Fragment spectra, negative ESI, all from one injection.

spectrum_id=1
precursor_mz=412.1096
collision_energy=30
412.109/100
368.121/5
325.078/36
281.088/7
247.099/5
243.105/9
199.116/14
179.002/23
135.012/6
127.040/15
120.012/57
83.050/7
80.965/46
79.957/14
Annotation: The ion is C17H20ClN4O6-. The selected precursor is its M+1 isotope peak. Elutes at 3.5 min.

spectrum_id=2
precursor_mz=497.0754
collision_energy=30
497.078/2 C21H21O12S- (precursor)
417.118/17 C21H21O9- (SO3 lost)
350.085/4
321.043/100 C15H13O6S-
296.088/2
254.982/2
241.086/5 C15H13O3-
175.024/7 C6H7O6-
143.046/2
113.024/14 C5H5O3-
96.960/2
Annotation: Likely formula C21H22O12S ([M-H]-, ion C21H21O12S-). Elutes at 3.6 min.

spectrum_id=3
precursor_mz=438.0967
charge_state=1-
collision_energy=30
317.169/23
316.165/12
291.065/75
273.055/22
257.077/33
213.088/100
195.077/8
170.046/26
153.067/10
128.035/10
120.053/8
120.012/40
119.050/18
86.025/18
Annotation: Ranked ion formulas (unconfirmed): C18H20N3O8S-, score 0.89. If right, neutral C18H21N3O8S, [M-H]-. Assuming C18H20N3O8S-: fragment formulas: 291.065 C10H15N2O6S-, 273.055 C10H13N2O5S-, 257.077 C10H13N2O6-, 213.088 C9H13N2O4-, 195.077 C9H11N2O3-, 170.046 C7H8NO4-, 153.067 C7H9N2O2-, 128.035 C5H6NO3-, 120.012 C3H6NO2S-, 119.050 C8H7O-, 86.025 C3H4NO2-. Elutes at 3.6 min.

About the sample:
Species: Mus musculus
Mass spectrometer: Thermo Orbitrap Exploris 120
Study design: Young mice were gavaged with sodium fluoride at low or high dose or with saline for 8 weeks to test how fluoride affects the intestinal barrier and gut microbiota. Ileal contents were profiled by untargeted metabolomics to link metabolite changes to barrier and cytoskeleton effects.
Preparation in this study: Ileal contents extracted with 80% methanol-water by vortex and ultrasonication at low temperature; ACQUITY UPLC HSS T3 column; Thermo Orbitrap Exploris 120, DDA, positive and negative HESI modes; QC injected periodically.
Extract: 80% methanol-water
Strain: C57BL/6J
Material: ileal contents
Time: 8 weeks
Dose: 24 mg/kg
Treatment: sodium fluoride (gavage)
Dataset: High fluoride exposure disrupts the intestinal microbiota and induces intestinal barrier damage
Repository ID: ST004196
